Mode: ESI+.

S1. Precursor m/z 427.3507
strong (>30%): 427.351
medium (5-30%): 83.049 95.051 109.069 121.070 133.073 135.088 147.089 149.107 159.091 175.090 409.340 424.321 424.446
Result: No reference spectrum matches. No confident formula. Mass differences fit H2O to 409.340. Small ions: 159.091 C10H11N2+, 83.049 C5H7O+. Elutes at 6.9 min.

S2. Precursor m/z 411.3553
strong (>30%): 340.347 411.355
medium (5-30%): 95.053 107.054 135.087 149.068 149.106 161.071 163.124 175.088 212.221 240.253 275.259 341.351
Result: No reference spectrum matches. No confident formula. Elutes at 7.8 min.

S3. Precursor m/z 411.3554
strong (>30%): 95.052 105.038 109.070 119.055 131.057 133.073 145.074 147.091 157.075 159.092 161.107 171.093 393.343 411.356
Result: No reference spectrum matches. No confident formula. Mass differences fit H2O to 393.343. Small ions: 161.107 C10H13N2+, 159.092 C10H11N2+. Elutes at 7.0 min.

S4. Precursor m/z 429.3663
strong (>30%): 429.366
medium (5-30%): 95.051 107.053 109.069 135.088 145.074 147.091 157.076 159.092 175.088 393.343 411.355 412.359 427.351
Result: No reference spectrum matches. No confident formula. Mass differences fit H2O to 411.355. Small ions: 159.092 C10H11N2+, 157.076 C10H9N2+. Elutes at 6.9 min.

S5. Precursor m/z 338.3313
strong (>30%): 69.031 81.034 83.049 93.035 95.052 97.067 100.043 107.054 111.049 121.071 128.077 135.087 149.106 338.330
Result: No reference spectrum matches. No confident formula. Small ions: 83.049 C5H7O+, 81.034 C5H5O+. Elutes at 6.8 min.

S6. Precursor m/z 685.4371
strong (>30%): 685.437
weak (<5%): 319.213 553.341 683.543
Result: Ion formula C42H63NaO4P+; adduct and structure open. This ion alone may not settle the call. Elutes at 8.2 min.

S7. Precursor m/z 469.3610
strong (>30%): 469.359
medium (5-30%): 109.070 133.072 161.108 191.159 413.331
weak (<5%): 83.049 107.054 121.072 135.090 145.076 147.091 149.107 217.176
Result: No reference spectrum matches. No confident formula. Small ions: 161.108 C10H13N2+, 147.091 C9H11N2+, 145.076 C9H9N2+, 83.049 C5H7O+. Elutes at 7.0 min.

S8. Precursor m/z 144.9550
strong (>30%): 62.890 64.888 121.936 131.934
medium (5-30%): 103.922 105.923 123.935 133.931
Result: Reads as inorganic or metal-containing ion. Elutes at 9.2 min.

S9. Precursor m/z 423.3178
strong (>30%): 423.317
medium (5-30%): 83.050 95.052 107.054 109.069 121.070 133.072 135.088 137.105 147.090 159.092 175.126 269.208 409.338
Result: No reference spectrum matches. No confident formula. Elutes at 6.9 min.

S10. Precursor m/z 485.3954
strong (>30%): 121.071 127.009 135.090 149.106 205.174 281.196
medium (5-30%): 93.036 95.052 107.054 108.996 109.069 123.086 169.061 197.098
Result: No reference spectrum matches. No confident formula. Small ions: 169.061 C7H9N2O3+. Elutes at 8.1 min.

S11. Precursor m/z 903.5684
strong (>30%): 520.244 [C29H34N3O6+] 575.264 [C35H35N4O4+] 606.283 661.303 [C39H41N4O6+] 903.566 [C55H75N4O7+ precursor]
medium (5-30%): 515.241 [C30H33N3O5+•] 519.237 521.249 548.276 [C31H38N3O6+] 576.271 607.284 662.306 885.560 886.561 [C55H74N4O6+•]
Result: Likely formula C55H74N4O7 ([M+H]+, ion C55H75N4O7+). This scan alone may not settle the call. Elutes at 8.8 min.

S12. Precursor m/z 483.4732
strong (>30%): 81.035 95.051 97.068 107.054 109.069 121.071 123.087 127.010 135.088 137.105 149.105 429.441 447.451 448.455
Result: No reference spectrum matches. No confident formula. Mass differences fit 2 H2O to 447.451, 3 H2O to 429.441. Elutes at 7.2 min.

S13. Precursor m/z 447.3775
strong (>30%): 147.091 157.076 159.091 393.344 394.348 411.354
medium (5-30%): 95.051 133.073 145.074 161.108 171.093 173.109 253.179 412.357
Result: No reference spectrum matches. No confident formula. Mass differences fit 2 H2O to 411.354, 3 H2O to 393.344. Small ions: 161.108 C10H13N2+, 159.091 C10H11N2+, 157.076 C10H9N2+. Elutes at 7.0 min.

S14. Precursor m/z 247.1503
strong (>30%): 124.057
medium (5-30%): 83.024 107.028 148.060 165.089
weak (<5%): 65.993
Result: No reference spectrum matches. No confident formula. Elutes at 7.0 min.

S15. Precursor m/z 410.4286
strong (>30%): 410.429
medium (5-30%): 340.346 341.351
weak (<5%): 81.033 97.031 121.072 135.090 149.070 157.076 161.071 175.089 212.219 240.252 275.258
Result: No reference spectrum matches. No confident formula. Small ions: 161.071 C9H9N2O+, 157.076 C10H9N2+, 81.033 C5H5O+. Elutes at 7.9 min.

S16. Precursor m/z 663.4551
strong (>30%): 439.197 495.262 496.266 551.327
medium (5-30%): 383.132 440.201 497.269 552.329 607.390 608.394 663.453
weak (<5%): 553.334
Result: Ion formula C42H64O4P+; adduct and structure open. This scan alone may not settle the call. Elutes at 8.4 min.

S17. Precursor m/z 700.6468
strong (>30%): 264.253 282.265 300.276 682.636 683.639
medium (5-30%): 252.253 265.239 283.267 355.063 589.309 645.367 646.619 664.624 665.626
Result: Best ion formula, uncertain: C42H86NO6+. This scan alone may not settle the call. Some main peaks are unassigned, so the spectrum may be mixed. Elutes at 7.4 min.

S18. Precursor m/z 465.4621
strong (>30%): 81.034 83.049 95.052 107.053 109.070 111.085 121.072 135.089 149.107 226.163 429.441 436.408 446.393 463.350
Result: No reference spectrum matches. No confident formula. Mass differences fit 2 H2O to 429.441. Small ions: 83.049 C5H7O+, 81.034 C5H5O+. Elutes at 7.1 min.

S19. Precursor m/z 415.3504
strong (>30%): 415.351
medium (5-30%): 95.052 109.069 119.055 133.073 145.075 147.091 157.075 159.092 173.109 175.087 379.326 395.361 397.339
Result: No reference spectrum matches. No confident formula. Mass differences fit H2O to 397.339. Small ions: 159.092 C10H11N2+. Elutes at 6.8 min.

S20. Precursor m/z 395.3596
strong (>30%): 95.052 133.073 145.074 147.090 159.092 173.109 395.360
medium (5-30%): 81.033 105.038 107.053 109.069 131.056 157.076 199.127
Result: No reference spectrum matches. No confident formula. Small ions: 159.092 C10H11N2+, 81.033 C5H5O+. Elutes at 6.8 min.

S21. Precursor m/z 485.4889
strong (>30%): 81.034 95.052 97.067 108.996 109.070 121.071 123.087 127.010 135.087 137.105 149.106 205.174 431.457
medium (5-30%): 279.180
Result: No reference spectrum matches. No confident formula. Mass differences fit 3 H2O to 431.457. Small ions: 81.034 C5H5O+. Elutes at 7.7 min.

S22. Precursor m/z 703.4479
strong (>30%): 495.261 551.326 [C32H49NaO4P+] 607.389 663.454 [C42H64O4P+ (loss of HNaO)]
medium (5-30%): 439.198 496.265 552.332
weak (<5%): 608.394 701.417
Result: Best ion formula, uncertain: C42H65NaO5P+. Elutes at 8.5 min.

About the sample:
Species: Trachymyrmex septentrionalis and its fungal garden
MS platform: impact HD
Study design: Extracts of Trachymyrmex septentrionalis fungus gardens were collected on sampling trips in New Jersey (2017) and North Carolina (2019) and profiled by LC-MS/MS. The design is observational, comparing sampling region and garden chamber, with blanks, QC and standards included.
Run details: extract: dichloromethane:methanol 2:1; material: fungus garden; latitude and longitude as deposited: 34.92 N, 79.35 W
Study: Trachymyrmex septentrionalis fungus gardens - NJ2017-NC2019
Keywords: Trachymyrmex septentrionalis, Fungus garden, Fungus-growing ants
